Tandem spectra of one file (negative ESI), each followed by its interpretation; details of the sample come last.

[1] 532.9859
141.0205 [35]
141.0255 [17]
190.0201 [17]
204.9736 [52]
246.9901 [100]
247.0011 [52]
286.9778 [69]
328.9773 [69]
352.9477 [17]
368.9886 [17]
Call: Reads as inorganic or metal-containing ion. A better scan would help confirm this. Estimated probability 0.78. RT 5.5 min.

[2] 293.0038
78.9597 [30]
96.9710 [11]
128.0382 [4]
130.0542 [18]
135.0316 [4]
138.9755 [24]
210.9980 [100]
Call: Ion formula probably C7H14Cl2N2O4P-. What was isolated is the M+2 isotope of that ion. Estimated probability 0.61. RT 5.5 min.

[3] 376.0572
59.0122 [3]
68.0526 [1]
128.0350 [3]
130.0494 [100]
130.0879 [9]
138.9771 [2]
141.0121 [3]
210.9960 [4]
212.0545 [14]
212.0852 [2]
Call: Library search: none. No formula scored well. RT 5.5 min.

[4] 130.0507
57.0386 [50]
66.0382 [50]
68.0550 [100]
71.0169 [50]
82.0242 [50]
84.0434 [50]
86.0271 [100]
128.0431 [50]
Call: The ion is C5H8NO3-. Some main peaks are unassigned, so the spectrum may be mixed. RT 5.5 min.

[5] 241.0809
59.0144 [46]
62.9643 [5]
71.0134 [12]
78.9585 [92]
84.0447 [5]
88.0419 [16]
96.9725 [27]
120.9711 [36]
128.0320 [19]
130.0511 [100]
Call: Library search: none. No formula scored well. Low-mass fragments fit 130.0511 C5H8NO3-, 71.0134 C3H3O2-, 59.0144 C2H3O2-. The spectrum may be mixed. RT 5.5 min.

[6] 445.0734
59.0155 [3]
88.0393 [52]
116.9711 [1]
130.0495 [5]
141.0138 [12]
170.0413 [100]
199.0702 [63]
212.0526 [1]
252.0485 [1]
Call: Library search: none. Candidate ion formulas, none certain: C17H21N2O8S2- (95% of fragment height). Low-mass fragments fit 88.0393 C3H6NO2-. RT 5.5 min.

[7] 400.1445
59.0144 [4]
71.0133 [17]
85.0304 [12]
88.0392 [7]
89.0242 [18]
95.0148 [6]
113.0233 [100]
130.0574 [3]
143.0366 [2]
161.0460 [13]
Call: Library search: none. Candidate ion formulas, none certain: C14H26NO12- (92% of fragment height). Under C14H26NO12-: peaks explained: 161.0460 C6H9O5-, 113.0233 C5H5O3-, 95.0148 C5H3O2-, 89.0242 C3H5O3-, 88.0392 C3H6NO2-, 85.0304 C4H5O2-, 71.0133 C3H3O2-, 59.0144 C2H3O2-. RT 5.6 min.

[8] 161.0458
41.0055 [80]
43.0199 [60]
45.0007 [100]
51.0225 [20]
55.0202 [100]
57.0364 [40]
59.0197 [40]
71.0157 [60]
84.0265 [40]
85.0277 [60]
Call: C6H9O5-; most likely C6H10O5 as [M-H]-. No structure assigned. Some main peaks are unassigned, so the spectrum may be mixed. RT 5.6 min.

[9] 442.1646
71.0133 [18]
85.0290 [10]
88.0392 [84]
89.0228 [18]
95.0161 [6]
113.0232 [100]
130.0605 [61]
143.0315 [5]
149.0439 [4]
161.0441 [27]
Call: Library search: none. No formula scored well. Low-mass fragments fit 88.0392 C3H6NO2-, 71.0133 C3H3O2-. RT 5.6 min.

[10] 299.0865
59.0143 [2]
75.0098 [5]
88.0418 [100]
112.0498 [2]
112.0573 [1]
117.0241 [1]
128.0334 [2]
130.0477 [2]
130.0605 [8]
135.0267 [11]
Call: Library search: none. No formula scored well. Low-mass fragments fit 88.0418 C3H6NO2-, 75.0098 C2H3O3-. RT 5.6 min.

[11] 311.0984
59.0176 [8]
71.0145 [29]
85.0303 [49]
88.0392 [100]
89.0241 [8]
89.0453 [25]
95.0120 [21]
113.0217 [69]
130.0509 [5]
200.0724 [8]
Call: The ion is C11H19O10-. RT 5.6 min.

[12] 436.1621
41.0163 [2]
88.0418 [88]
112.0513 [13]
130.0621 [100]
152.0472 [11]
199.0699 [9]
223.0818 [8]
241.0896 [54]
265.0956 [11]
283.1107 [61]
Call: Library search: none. No formula scored well. Low-mass fragments fit 88.0418 C3H6NO2-. RT 5.6 min.

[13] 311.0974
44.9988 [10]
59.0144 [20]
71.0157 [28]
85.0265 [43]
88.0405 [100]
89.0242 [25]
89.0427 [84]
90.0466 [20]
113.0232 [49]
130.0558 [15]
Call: The ion is C11H19O10-. Some main peaks are unassigned, so the spectrum may be mixed. RT 5.6 min.

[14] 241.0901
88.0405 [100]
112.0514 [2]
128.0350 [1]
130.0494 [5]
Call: Ion formula probably C8H17O8-. This ion alone may not settle the call. Some main peaks are unassigned, so the spectrum may be mixed. RT 5.6 min.

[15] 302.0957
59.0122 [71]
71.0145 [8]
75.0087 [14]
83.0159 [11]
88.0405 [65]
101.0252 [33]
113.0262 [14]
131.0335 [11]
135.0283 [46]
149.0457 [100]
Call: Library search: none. No formula scored well. Low-mass fragments fit 88.0405 C3H6NO2-, 75.0087 C2H3O3-, 71.0145 C3H3O2-. RT 5.6 min.

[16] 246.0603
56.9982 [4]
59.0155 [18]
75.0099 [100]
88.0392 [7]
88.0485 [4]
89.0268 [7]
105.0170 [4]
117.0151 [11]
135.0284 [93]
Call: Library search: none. Candidate ion formulas, none certain: C9H12NO7- (70% of fragment height); C10H13FNO3S- (84% of fragment height). If right, neutral C9H13NO7, [M-H]-. Under C9H12NO7-: fragments: 135.0284 C4H7O5-, 88.0392 C3H6NO2-, 75.0099 C2H3O3-. RT 5.6 min.

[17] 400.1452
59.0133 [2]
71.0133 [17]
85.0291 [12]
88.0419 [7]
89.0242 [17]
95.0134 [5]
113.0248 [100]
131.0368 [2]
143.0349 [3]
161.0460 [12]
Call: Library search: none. Candidate ion formulas, none certain: C14H26NO12- (93% of fragment height). Low-mass fragments fit 113.0248 C5H5O3-, 89.0242 C3H5O3-, 71.0133 C3H3O2-. Commonly read as 113.0248 (hexuronic acid or hexose fragment), 89.0242 (lactate), though other structures fit. RT 5.6 min.

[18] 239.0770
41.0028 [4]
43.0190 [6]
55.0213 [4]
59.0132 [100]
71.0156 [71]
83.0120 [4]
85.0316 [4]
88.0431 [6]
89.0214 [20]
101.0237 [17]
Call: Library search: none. No formula scored well. Neutral losses: C6H12O6 to 59.0132. Low-mass fragments fit 59.0132 C2H3O2-, 43.0190 C2H3O-. RT 5.6 min.

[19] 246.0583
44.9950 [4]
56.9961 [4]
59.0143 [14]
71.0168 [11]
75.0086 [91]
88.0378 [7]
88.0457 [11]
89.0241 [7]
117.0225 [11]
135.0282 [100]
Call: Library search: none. No formula scored well. Low-mass fragments fit 89.0241 C3H5O3-, 75.0086 C2H3O3-, 59.0143 C2H3O2-. RT 5.6 min.

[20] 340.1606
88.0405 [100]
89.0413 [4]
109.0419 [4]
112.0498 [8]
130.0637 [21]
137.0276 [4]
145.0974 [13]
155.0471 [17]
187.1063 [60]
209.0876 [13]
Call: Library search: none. No formula scored well. Low-mass fragments fit 145.0974 C6H13N2O2-, 88.0405 C3H6NO2-. RT 5.6 min.

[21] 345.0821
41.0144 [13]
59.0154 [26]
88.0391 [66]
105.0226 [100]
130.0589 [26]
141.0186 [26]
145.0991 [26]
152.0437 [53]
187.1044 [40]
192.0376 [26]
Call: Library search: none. No formula scored well. Low-mass fragments fit 88.0391 C3H6NO2-. RT 5.6 min.

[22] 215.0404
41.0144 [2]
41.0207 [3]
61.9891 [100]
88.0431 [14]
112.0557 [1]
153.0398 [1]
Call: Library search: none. No formula scored well. RT 5.6 min.

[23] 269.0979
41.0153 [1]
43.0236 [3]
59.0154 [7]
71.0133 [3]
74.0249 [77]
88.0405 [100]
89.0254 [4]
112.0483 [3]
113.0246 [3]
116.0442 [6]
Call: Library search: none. No formula scored well. Low-mass fragments fit 88.0405 C3H6NO2-, 74.0249 C2H4NO2-. Commonly read as 74.0249 (glycinate), though other structures fit. RT 5.6 min.

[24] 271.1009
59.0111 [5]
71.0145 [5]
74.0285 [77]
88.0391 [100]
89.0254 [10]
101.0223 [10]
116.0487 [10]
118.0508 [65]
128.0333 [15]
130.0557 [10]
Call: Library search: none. No formula scored well. Low-mass fragments fit 118.0508 C4H8NO3-, 88.0391 C3H6NO2-. RT 5.6 min.

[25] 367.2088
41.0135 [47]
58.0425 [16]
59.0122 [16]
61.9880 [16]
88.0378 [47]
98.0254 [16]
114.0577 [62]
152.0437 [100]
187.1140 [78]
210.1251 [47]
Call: Ion formula probably C16H27N6O4-. A better scan would help confirm this. Estimated probability 0.75. RT 5.6 min.
Peak assignments: 210.1251 C10H16N3O2- (loss of C6H11N3O2) | 98.0254 C4H4NO2-

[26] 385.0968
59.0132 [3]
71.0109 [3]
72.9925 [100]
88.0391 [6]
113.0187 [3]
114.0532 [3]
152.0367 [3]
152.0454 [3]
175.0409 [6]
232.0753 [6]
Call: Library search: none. Candidate ion formulas, none certain: C18H17N4O4S- (91% of fragment height). Low-mass fragments fit 88.0391 C3H6NO2-, 72.9925 C2HO3-. RT 5.6 min.

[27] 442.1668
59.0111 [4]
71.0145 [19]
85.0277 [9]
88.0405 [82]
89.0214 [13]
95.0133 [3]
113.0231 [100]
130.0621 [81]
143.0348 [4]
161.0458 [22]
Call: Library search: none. Candidate ion formulas, none certain: C15H28N3O12- (91% of fragment height). Low-mass fragments fit 88.0405 C3H6NO2-, 71.0145 C3H3O2-. RT 5.6 min.

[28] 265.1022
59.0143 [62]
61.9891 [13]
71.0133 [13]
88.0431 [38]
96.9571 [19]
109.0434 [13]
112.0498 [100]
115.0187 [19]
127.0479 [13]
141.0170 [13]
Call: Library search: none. No formula scored well. Low-mass fragments fit 71.0133 C3H3O2-, 59.0143 C2H3O2-. RT 5.7 min.

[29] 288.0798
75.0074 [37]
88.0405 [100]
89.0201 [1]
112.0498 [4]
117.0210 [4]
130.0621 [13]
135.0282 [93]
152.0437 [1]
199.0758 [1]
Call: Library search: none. No formula scored well. Low-mass fragments fit 88.0405 C3H6NO2-, 75.0074 C2H3O3-. RT 5.7 min.

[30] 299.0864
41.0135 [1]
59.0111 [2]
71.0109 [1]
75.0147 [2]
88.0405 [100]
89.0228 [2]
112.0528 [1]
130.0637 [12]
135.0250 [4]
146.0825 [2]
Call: Ion formula probably C10H14F3N2O5-. This ion alone may not settle the call. Estimated probability 0.68. RT 5.7 min.
Peak assignments: 88.0405 C3H6NO2-

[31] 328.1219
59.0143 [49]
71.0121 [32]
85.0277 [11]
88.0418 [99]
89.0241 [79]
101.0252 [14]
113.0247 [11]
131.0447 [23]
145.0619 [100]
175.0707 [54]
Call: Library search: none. No formula scored well. Low-mass fragments fit 113.0247 C5H5O3-, 89.0241 C3H5O3-, 88.0418 C3H6NO2-, 59.0143 C2H3O2-. Commonly read as 89.0241 (lactate), though other structures fit. RT 5.7 min.

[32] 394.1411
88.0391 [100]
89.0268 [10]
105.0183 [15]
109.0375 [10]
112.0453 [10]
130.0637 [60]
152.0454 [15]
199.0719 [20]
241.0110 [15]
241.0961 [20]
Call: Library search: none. Candidate ion formulas, none certain: C21H20N3O5- (88% of fragment height). Low-mass fragments fit 105.0183 C3H5O4-, 88.0391 C3H6NO2-. RT 5.7 min.

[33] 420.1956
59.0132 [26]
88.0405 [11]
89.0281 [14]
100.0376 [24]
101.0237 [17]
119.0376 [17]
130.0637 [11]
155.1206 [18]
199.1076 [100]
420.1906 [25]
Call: Ion formula probably C17H30N3O9-. Estimated probability 0.63. RT 5.7 min.
Peak assignments: 199.1076 C9H15N2O3- | 101.0237 C4H5O3- | 88.0405 C3H6NO2- | 59.0132 C2H3O2-
Ranked candidates for C17H31N3O9 [M-H]-: 0.06 CC(=O)NC1C(OC(C)C(NC(=O)C(N)C(C)C)C(=O)O)OC(CO)C(O)C1O (in silico) | 0.04 CC(=O)NC1C(OC(C)C(N)C(=O)NC(C(=O)O)C(C)C)OC(CO)C(O)C1O (in silico) | 0.90 not listed

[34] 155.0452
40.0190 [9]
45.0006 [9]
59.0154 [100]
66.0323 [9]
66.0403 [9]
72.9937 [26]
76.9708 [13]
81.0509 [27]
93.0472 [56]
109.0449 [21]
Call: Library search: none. No formula scored well. Low-mass fragments fit 72.9937 C2HO3-, 40.0190 C2H2N-. RT 5.7 min.

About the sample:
Species: Homo sapiens
MS platform: ABI Sciex 6600 TripleTOF
Material: Cultured cells
Strain: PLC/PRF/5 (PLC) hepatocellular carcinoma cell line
Genotype: wild type
This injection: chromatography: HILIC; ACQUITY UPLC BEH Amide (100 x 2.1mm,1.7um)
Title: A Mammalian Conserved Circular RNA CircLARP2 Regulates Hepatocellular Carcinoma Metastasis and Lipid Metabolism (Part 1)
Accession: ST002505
